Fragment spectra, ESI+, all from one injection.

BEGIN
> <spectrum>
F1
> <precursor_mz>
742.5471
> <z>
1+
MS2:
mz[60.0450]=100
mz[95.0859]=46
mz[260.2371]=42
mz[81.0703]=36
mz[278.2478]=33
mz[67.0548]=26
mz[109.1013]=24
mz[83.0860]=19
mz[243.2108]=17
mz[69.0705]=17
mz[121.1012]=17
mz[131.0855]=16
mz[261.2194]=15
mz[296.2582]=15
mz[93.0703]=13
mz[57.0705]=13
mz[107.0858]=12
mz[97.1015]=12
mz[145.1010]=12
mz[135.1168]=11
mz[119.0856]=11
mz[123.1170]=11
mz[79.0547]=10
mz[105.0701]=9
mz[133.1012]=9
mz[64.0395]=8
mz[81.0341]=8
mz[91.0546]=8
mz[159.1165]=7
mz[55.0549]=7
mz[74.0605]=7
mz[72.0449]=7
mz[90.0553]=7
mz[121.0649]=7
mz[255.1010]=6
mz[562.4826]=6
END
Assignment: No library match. Formula: undetermined. By mass alone: 159.1165 C12H15+, 145.1010 C11H13+, 135.1168 C10H15+, 133.1012 C10H13+, 131.0855 C10H11+, 123.1170 C9H15+, 119.0856 C9H11+, 109.1013 C8H13+, 107.0858 C8H11+, 105.0701 C8H9+, 97.1015 C7H13+, 95.0859 C7H11+, 93.0703 C7H9+, 91.0546 C7H7+, 90.0553 C3H8NO2+, 83.0860 C6H11+, 81.0703 C6H9+, 81.0341 C5H5O+, 79.0547 C6H7+, 74.0605 C3H8NO+, 72.0449 C3H6NO+, 69.0705 C5H9+, 67.0548 C5H7+, 60.0450 C2H6NO+, 57.0705 C4H9+, 55.0549 C4H7+. Eluted at 8.3 min.

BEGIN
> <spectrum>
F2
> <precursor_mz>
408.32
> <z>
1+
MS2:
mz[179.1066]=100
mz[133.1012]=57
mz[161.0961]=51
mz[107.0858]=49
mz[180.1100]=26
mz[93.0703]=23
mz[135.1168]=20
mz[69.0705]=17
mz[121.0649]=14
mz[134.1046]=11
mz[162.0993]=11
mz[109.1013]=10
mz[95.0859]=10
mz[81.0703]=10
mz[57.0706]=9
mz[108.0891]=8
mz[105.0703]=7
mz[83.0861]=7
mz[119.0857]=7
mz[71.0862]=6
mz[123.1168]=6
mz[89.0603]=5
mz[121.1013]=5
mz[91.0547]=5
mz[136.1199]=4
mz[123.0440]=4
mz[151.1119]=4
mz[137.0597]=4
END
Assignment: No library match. Formula: undetermined. By mass alone: 135.1168 C10H15+, 133.1012 C10H13+, 123.1168 C9H15+, 119.0857 C9H11+, 109.1013 C8H13+, 107.0858 C8H11+, 105.0703 C8H9+, 95.0859 C7H11+, 93.0703 C7H9+, 89.0603 C4H9O2+, 83.0861 C6H11+, 81.0703 C6H9+, 71.0862 C5H11+, 69.0705 C5H9+, 57.0706 C4H9+. Eluted at 8.3 min.

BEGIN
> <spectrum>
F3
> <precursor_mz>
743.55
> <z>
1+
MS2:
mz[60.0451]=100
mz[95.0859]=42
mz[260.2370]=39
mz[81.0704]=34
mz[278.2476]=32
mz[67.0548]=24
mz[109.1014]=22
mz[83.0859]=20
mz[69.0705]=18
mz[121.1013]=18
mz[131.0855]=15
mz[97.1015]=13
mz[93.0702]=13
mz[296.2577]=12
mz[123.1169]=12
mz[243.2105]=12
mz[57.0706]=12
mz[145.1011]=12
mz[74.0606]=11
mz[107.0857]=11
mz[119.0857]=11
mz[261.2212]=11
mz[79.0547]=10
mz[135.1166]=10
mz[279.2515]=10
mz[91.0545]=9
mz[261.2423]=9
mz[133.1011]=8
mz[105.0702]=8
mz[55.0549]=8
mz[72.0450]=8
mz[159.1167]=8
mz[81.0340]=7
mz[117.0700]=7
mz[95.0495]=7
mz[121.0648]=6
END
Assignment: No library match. Formula: undetermined. By mass alone: 159.1167 C12H15+, 145.1011 C11H13+, 135.1166 C10H15+, 133.1011 C10H13+, 131.0855 C10H11+, 123.1169 C9H15+, 119.0857 C9H11+, 117.0700 C9H9+, 109.1014 C8H13+, 107.0857 C8H11+, 105.0702 C8H9+, 97.1015 C7H13+, 95.0859 C7H11+, 95.0495 C6H7O+, 93.0702 C7H9+, 91.0545 C7H7+, 83.0859 C6H11+, 81.0704 C6H9+, 81.0340 C5H5O+, 79.0547 C6H7+, 74.0606 C3H8NO+, 72.0450 C3H6NO+, 69.0705 C5H9+, 67.0548 C5H7+, 60.0451 C2H6NO+, 57.0706 C4H9+, 55.0549 C4H7+. Eluted at 8.3 min.

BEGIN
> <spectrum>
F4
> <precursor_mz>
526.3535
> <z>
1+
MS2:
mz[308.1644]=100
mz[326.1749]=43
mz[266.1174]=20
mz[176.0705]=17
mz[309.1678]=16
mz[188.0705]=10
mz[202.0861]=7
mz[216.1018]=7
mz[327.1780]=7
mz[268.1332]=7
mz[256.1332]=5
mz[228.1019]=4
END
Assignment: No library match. Formula: undetermined. Eluted at 8.3 min.

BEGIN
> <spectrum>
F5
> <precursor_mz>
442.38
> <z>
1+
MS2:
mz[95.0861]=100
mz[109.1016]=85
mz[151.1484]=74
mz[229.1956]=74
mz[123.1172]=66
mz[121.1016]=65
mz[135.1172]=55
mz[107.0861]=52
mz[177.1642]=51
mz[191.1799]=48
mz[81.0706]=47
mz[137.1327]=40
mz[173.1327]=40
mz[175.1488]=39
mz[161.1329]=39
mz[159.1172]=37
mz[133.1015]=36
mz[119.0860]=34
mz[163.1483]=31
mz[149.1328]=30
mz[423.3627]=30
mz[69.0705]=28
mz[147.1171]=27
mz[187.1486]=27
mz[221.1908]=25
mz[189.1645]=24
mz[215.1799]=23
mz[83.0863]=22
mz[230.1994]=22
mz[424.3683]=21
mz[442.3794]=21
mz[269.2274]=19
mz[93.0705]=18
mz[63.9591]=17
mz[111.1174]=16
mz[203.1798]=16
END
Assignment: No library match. Formula: undetermined. By mass alone: 173.1327 C13H17+, 163.1483 C12H19+, 161.1329 C12H17+, 159.1172 C12H15+, 151.1484 C11H19+, 149.1328 C11H17+, 147.1171 C11H15+, 137.1327 C10H17+, 135.1172 C10H15+, 133.1015 C10H13+, 123.1172 C9H15+, 119.0860 C9H11+, 111.1174 C8H15+, 109.1016 C8H13+, 107.0861 C8H11+, 95.0861 C7H11+, 93.0705 C7H9+, 83.0863 C6H11+, 81.0706 C6H9+, 69.0705 C5H9+. Eluted at 8.3 min.

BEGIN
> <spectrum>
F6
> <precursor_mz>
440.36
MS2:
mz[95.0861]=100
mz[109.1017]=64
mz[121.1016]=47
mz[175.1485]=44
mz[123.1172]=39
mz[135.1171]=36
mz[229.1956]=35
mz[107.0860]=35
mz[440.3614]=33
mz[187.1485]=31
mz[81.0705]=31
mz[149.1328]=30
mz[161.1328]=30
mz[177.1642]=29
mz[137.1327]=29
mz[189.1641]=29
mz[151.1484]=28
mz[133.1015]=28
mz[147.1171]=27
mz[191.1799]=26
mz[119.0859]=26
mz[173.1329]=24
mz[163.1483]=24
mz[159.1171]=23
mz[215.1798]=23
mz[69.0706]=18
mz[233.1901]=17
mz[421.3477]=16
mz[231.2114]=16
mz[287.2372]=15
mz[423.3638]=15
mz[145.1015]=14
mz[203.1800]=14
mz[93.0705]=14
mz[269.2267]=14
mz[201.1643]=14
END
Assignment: Likely formula C30H46O2 ([M+H]+, ion C30H47O2+). The selected precursor is its M+1 isotope peak. Eluted at 8.3 min.

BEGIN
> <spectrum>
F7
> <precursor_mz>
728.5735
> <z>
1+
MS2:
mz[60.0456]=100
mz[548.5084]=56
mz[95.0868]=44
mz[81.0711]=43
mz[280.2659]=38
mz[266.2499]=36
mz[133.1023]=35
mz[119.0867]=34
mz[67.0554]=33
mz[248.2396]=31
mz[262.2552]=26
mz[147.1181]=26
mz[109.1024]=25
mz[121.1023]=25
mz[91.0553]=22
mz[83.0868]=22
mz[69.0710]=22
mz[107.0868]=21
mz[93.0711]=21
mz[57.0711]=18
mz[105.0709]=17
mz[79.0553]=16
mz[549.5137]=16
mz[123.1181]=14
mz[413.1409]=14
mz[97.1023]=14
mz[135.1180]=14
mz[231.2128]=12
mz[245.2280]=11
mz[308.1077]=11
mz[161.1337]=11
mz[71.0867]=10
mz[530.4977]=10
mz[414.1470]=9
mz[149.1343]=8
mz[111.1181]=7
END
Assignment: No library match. Formula: undetermined. By mass alone: 161.1337 C12H17+, 135.1180 C10H15+, 133.1023 C10H13+, 105.0709 C8H9+. Eluted at 8.4 min.

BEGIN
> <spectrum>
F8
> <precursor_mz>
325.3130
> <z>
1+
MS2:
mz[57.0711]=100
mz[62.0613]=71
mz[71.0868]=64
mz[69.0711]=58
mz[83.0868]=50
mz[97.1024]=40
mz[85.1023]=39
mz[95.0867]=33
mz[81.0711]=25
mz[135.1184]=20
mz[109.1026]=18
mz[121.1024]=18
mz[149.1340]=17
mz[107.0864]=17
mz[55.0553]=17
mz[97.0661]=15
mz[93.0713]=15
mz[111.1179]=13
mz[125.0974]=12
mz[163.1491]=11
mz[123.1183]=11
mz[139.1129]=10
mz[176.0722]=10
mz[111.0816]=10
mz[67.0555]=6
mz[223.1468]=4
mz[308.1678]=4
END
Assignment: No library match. Formula: undetermined. By mass alone: 139.1129 C9H15O+, 111.1179 C8H15+, 107.0864 C8H11+. Eluted at 8.4 min.

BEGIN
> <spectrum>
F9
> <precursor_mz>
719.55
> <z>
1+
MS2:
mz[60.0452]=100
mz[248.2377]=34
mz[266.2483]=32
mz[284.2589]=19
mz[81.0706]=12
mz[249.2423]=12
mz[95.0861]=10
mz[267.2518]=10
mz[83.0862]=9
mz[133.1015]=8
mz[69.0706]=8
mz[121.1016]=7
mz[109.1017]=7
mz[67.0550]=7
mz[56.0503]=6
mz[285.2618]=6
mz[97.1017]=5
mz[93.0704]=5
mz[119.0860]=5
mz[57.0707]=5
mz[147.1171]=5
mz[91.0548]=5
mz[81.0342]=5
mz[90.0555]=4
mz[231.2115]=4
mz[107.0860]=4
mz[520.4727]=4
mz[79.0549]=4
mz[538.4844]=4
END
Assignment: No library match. Formula: undetermined. By mass alone: 133.1015 C10H13+, 119.0860 C9H11+, 109.1017 C8H13+, 97.1017 C7H13+, 95.0861 C7H11+, 93.0704 C7H9+, 83.0862 C6H11+, 81.0706 C6H9+, 69.0706 C5H9+, 67.0550 C5H7+, 60.0452 C2H6NO+, 57.0707 C4H9+, 56.0503 C3H6N+. Eluted at 8.4 min.

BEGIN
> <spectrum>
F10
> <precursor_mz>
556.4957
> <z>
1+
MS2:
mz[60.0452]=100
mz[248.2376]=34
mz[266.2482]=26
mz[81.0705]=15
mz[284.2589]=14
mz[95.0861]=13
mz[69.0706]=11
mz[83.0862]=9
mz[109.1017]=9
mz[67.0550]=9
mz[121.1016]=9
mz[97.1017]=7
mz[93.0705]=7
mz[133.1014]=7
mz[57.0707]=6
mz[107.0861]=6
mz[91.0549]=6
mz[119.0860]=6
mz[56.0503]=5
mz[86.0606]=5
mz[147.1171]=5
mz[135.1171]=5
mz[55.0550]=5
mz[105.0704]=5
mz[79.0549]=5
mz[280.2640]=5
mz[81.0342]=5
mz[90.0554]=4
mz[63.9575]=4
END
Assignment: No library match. Formula: undetermined. By mass alone: 147.1171 C11H15+, 135.1171 C10H15+, 133.1014 C10H13+, 119.0860 C9H11+, 109.1017 C8H13+, 107.0861 C8H11+, 105.0704 C8H9+, 97.1017 C7H13+, 95.0861 C7H11+, 93.0705 C7H9+, 91.0549 C7H7+, 86.0606 C4H8NO+, 83.0862 C6H11+, 81.0705 C6H9+, 69.0706 C5H9+, 67.0550 C5H7+, 60.0452 C2H6NO+, 57.0707 C4H9+, 56.0503 C3H6N+, 55.0550 C4H7+. Eluted at 8.4 min.

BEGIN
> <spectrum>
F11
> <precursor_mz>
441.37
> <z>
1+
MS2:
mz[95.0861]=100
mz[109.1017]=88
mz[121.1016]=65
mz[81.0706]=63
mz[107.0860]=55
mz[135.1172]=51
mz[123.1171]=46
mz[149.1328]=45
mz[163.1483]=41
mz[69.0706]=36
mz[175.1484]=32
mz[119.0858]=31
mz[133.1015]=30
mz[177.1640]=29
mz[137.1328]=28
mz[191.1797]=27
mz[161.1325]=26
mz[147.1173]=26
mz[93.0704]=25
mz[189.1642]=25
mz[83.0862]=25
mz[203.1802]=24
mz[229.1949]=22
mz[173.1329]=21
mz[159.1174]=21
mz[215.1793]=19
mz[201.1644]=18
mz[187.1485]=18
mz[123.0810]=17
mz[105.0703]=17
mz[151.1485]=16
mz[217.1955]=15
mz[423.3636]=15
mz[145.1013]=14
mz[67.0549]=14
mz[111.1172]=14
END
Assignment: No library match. Formula: undetermined. By mass alone: 173.1329 C13H17+, 163.1483 C12H19+, 161.1325 C12H17+, 159.1174 C12H15+, 151.1485 C11H19+, 149.1328 C11H17+, 147.1173 C11H15+, 145.1013 C11H13+, 137.1328 C10H17+, 135.1172 C10H15+, 133.1015 C10H13+, 123.1171 C9H15+, 123.0810 C8H11O+, 119.0858 C9H11+, 111.1172 C8H15+, 109.1017 C8H13+, 107.0860 C8H11+, 105.0703 C8H9+, 95.0861 C7H11+, 93.0704 C7H9+, 83.0862 C6H11+, 81.0706 C6H9+, 69.0706 C5H9+, 67.0549 C5H7+. Eluted at 8.4 min.

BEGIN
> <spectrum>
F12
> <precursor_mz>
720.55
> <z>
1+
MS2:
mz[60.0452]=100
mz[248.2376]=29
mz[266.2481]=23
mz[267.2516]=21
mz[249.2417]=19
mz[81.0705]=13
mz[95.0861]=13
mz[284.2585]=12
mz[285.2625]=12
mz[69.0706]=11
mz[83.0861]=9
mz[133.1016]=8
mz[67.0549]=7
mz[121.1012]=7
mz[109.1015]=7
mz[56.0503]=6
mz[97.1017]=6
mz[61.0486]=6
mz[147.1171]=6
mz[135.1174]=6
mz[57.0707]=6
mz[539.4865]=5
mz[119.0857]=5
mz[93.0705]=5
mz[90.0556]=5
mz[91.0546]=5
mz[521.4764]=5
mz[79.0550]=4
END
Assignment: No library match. Formula: undetermined. By mass alone: 147.1171 C11H15+, 135.1174 C10H15+, 133.1016 C10H13+, 119.0857 C9H11+, 109.1015 C8H13+, 97.1017 C7H13+, 95.0861 C7H11+, 83.0861 C6H11+, 81.0705 C6H9+, 69.0706 C5H9+, 67.0549 C5H7+, 60.0452 C2H6NO+, 57.0707 C4H9+, 56.0503 C3H6N+. Eluted at 8.4 min.

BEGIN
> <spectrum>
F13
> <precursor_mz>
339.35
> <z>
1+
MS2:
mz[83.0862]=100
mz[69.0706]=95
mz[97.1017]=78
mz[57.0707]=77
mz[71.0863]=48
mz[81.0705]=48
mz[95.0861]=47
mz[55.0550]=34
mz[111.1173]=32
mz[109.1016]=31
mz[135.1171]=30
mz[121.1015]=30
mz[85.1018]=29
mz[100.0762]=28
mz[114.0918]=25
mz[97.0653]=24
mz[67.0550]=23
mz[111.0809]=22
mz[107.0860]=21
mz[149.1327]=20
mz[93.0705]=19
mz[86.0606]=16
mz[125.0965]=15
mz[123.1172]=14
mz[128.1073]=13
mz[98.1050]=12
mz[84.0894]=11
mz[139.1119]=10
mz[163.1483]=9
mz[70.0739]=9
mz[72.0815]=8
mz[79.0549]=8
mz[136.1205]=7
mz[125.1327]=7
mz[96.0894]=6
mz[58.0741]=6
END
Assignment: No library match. Formula: undetermined. By mass alone: 135.1171 C10H15+, 128.1073 C7H14NO+, 125.1327 C9H17+, 125.0965 C8H13O+, 123.1172 C9H15+, 114.0918 C6H12NO+, 111.1173 C8H15+, 111.0809 C7H11O+, 109.1016 C8H13+, 107.0860 C8H11+, 100.0762 C5H10NO+, 97.1017 C7H13+, 97.0653 C6H9O+, 95.0861 C7H11+, 93.0705 C7H9+, 86.0606 C4H8NO+, 85.1018 C6H13+, 83.0862 C6H11+, 81.0705 C6H9+, 79.0549 C6H7+, 72.0815 C4H10N+, 71.0863 C5H11+, 69.0706 C5H9+, 67.0550 C5H7+, 57.0707 C4H9+, 55.0550 C4H7+. Eluted at 8.4 min.

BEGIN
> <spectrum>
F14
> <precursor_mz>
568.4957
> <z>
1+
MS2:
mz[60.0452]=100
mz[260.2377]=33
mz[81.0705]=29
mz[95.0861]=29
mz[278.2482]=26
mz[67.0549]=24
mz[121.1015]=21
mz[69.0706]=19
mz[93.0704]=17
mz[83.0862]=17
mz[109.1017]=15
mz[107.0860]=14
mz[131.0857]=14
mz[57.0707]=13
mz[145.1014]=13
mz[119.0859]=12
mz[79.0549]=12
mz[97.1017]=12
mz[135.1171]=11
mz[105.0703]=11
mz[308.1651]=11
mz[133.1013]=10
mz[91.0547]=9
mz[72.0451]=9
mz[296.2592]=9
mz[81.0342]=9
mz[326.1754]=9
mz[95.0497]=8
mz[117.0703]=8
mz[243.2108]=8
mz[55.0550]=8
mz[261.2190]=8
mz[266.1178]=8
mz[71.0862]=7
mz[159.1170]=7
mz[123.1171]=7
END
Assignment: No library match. Formula: undetermined. By mass alone: 159.1170 C12H15+, 145.1014 C11H13+, 135.1171 C10H15+, 133.1013 C10H13+, 131.0857 C10H11+, 123.1171 C9H15+, 119.0859 C9H11+, 117.0703 C9H9+, 109.1017 C8H13+, 107.0860 C8H11+, 105.0703 C8H9+, 97.1017 C7H13+, 95.0861 C7H11+, 95.0497 C6H7O+, 93.0704 C7H9+, 91.0547 C7H7+, 83.0862 C6H11+, 81.0705 C6H9+, 81.0342 C5H5O+, 79.0549 C6H7+, 72.0451 C3H6NO+, 71.0862 C5H11+, 69.0706 C5H9+, 67.0549 C5H7+, 60.0452 C2H6NO+, 57.0707 C4H9+, 55.0550 C4H7+. Eluted at 8.4 min.

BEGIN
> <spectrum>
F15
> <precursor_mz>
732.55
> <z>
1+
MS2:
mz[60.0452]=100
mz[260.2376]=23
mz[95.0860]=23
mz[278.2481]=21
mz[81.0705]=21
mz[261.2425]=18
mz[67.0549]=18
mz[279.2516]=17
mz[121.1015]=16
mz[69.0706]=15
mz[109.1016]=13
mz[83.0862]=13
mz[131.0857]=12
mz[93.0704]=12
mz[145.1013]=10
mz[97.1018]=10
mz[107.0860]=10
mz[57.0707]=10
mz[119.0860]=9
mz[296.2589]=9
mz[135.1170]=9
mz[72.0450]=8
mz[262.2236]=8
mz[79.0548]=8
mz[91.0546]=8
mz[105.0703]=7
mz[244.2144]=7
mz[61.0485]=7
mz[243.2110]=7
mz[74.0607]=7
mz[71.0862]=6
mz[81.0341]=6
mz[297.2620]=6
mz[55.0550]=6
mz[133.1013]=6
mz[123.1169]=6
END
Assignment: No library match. Formula: undetermined. By mass alone: 145.1013 C11H13+, 135.1170 C10H15+, 133.1013 C10H13+, 131.0857 C10H11+, 123.1169 C9H15+, 119.0860 C9H11+, 109.1016 C8H13+, 107.0860 C8H11+, 105.0703 C8H9+, 97.1018 C7H13+, 95.0860 C7H11+, 93.0704 C7H9+, 91.0546 C7H7+, 83.0862 C6H11+, 81.0705 C6H9+, 81.0341 C5H5O+, 79.0548 C6H7+, 74.0607 C3H8NO+, 72.0450 C3H6NO+, 71.0862 C5H11+, 69.0706 C5H9+, 67.0549 C5H7+, 60.0452 C2H6NO+, 57.0707 C4H9+, 55.0550 C4H7+. Eluted at 8.4 min.

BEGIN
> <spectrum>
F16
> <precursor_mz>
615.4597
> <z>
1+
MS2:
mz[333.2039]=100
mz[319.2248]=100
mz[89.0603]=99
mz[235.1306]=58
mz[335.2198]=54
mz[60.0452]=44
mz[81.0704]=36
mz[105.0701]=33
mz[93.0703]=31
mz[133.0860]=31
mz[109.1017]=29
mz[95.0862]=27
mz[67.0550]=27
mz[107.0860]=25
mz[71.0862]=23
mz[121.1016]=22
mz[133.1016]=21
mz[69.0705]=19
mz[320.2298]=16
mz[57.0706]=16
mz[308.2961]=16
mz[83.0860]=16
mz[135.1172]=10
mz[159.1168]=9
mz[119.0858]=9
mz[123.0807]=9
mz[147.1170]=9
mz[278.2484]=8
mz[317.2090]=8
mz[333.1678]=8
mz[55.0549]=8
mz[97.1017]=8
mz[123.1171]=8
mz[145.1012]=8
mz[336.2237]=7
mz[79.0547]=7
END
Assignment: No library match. Formula: undetermined. By mass alone: 159.1168 C12H15+, 147.1170 C11H15+, 145.1012 C11H13+, 135.1172 C10H15+, 133.1016 C10H13+, 123.1171 C9H15+, 123.0807 C8H11O+, 119.0858 C9H11+, 109.1017 C8H13+, 107.0860 C8H11+, 105.0701 C8H9+, 97.1017 C7H13+, 95.0862 C7H11+, 93.0703 C7H9+, 89.0603 C4H9O2+, 83.0860 C6H11+, 81.0704 C6H9+, 79.0547 C6H7+, 71.0862 C5H11+, 69.0705 C5H9+, 67.0550 C5H7+, 60.0452 C2H6NO+, 57.0706 C4H9+, 55.0549 C4H7+. Often a marker: 89.0603 (polyethylene glycol unit); isomers are possible. Eluted at 8.4 min.

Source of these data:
Source: Euphorbiaceae
MS platform: Q-Exactive Plus
Preparation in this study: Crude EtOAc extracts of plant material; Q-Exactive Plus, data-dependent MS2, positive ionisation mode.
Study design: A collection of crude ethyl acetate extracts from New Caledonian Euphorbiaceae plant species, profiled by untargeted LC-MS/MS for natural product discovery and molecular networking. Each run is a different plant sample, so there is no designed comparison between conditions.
Extract: ethyl acetate
Setting: New Caledonia
Method: Q-Exactive Plus, ddMS2, positive mode
Material: plant crude extract
Title: New Caledonian Euphorbiaceae part1
Repository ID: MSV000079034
